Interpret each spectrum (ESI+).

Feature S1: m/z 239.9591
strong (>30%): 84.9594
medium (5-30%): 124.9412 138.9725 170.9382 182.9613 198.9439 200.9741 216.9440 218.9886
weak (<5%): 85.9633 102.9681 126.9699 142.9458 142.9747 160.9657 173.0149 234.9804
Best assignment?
Likely inorganic or metal-containing ion. Observed at 42 s.

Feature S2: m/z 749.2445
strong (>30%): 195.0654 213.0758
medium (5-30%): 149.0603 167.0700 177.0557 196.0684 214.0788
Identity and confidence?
Best ion formula, uncertain: C32H45O20+. This scan alone may not settle the call. Observed at 74 s.
Annotated peaks: m/z 213.0758 C10H13O5+; m/z 195.0654 C10H11O4+; m/z 177.0557 C10H9O3+; m/z 167.0700 C9H11O3+; m/z 149.0603 C9H9O2+
Possible structures for C16H22O10 [2M+H]+ (probability): Swertiamarin, C=CC1C(OC2OC(CO)C(O)C(O)C2O)OC=C2C(=O)OCCC21O (0.30); CC1CC(=O)C2(O)C(C=O)=COC(OC3OC(CO)C(O)C(O)C3O)C12 (in silico) (0.06); not listed (0.64)

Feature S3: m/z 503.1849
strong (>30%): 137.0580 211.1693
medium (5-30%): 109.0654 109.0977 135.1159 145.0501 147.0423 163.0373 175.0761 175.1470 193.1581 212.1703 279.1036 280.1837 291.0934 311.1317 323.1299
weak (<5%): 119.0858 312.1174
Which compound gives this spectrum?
Best ion formula, uncertain: C26H31O10+. This scan alone may not settle the call. Observed at 391 s.
Annotated peaks: m/z 323.1299 C20H19O4+; m/z 311.1317 C12H23O9+; m/z 279.1036 C18H15O3+; m/z 211.1693 C13H23O2+; m/z 193.1581 C13H21O+; m/z 175.1470 C13H19+; m/z 175.0761 C11H11O2+; m/z 163.0373 C9H7O3+; m/z 147.0423 C9H7O2+; m/z 145.0501 C6H9O4+; m/z 137.0580 C8H9O2+; m/z 135.1159 C10H15+; m/z 119.0858 C9H11+; m/z 109.0654 C7H9O+
Possible structures for C26H32O11 [M+H-H2O]+ (probability): Dehydrodiconiferyl alcohol 4-O-beta-D-glucopyranoside, COc1cc(C2Oc3c(OC)cc(C=CCO)cc3C2CO)ccc1OC1OC(CO)C(O)C(O)C1O (0.23); COc1cc(C2Oc3c(OC)cc(C=CCO)cc3C2COC2OC(CO)C(O)C(O)C2O)ccc1O (0.04); COc1cc(C2Oc3c(OC)cc(C=CCOC4OC(CO)C(O)C(O)C4O)cc3C2CO)ccc1O (0.03); not listed (0.70)

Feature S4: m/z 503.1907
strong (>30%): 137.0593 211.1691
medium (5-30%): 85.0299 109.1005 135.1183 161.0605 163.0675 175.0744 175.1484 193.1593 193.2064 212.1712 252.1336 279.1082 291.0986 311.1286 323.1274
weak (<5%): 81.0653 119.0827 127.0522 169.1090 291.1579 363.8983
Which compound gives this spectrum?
Likely formula C26H32O11 ([M+H-H2O]+, ion C26H31O10+). This scan alone may not settle the call. Observed at 392 s.
Annotated peaks: m/z 323.1274 C20H19O4+; m/z 311.1286 C19H19O4+; m/z 291.1579 C17H23O4+; m/z 291.0986 C19H15O3+; m/z 279.1082 C11H19O8+; m/z 211.1691 C13H23O2+; m/z 193.1593 C13H21O+; m/z 175.1484 C13H19+; m/z 175.0744 C11H11O2+; m/z 161.0605 C10H9O2+; m/z 137.0593 C8H9O2+; m/z 135.1183 C10H15+; m/z 127.0522 C10H7+; m/z 109.1005 C8H13+; m/z 85.0299 C4H5O2+
Possible structures for C26H32O11 [M+H-H2O]+ (probability): Dehydrodiconiferyl alcohol 4-O-beta-D-glucopyranoside, COc1cc(C2Oc3c(OC)cc(C=CCO)cc3C2CO)ccc1OC1OC(CO)C(O)C(O)C1O (0.30); COc1cc(C2Oc3c(OC)cc(C=CCO)cc3C2COC2OC(CO)C(O)C(O)C2O)ccc1O (0.05); COc1cc(C2Oc3c(OC)cc(C=CCOC4OC(CO)C(O)C(O)C4O)cc3C2CO)ccc1O (0.04); COc1cc(C2Oc3c(ccc(C=CCO)c3OC)C2COC2OC(CO)C(O)C(O)C2O)ccc1O (0.03); not listed (0.58)

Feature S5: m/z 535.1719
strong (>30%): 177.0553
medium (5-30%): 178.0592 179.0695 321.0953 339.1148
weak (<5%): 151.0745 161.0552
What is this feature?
Likely formula C22H30O15 ([M+H]+, ion C22H31O15+). Observed at 398 s.
Annotated peaks: m/z 321.0953 C16H17O7+; m/z 179.0695 C10H11O3+; m/z 177.0553 C10H9O3+; m/z 151.0745 C9H11O2+
Possible structures for C22H30O15 [M+H]+ (probability): COc1ccc(C=CC(=O)OCC2OC(OCC(O)C(O)C(O)C(O)C(=O)O)C(O)C(O)C2O)cc1O (in silico) (0.13); not listed (0.87)

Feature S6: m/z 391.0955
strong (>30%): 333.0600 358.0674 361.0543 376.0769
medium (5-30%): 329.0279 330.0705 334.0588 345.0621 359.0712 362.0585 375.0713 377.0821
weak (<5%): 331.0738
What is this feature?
Likely metal adduct ion. Observed at 613 s.

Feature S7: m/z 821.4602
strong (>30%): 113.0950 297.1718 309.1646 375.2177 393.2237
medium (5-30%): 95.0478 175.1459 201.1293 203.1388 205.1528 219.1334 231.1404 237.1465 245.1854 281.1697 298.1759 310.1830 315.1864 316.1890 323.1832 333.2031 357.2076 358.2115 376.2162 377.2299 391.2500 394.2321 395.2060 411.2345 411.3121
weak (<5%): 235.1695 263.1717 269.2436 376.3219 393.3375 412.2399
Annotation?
Best ion formula, uncertain: C44H69O14+. Observed at 796 s.
Annotated peaks: m/z 411.3121 C24H43O5+; m/z 395.2060 C21H31O7+; m/z 393.3375 C25H45O3+; m/z 391.2500 C23H35O5+; m/z 375.2177 C22H31O5+; m/z 333.2031 C20H29O4+; m/z 323.1832 C18H27O5+; m/z 309.1646 C24H21+; m/z 297.1718 C16H25O5+; m/z 237.1465 C14H21O3+; m/z 235.1695 C15H23O2+; m/z 231.1404 C15H19O2+; m/z 201.1293 C14H17O+; m/z 175.1459 C13H19+; m/z 113.0950 C7H13O+; m/z 95.0478 C6H7O+

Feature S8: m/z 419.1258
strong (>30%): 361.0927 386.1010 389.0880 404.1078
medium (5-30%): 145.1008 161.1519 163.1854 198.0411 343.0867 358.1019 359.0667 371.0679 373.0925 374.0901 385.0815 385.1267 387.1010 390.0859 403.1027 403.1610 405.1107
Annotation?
Probably not a sample metabolite as such: iron adduct ion, FeC16H29NO8+. Observed at 826 s.

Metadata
Organism: Eremophila galeata
Acquired on: micrOTOF-Q II
Preparation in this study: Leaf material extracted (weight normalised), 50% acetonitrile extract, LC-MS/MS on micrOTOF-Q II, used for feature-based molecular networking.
Sample metadata: material: leaf extract; setting: eremean; phylogenetic clade: h11
Study: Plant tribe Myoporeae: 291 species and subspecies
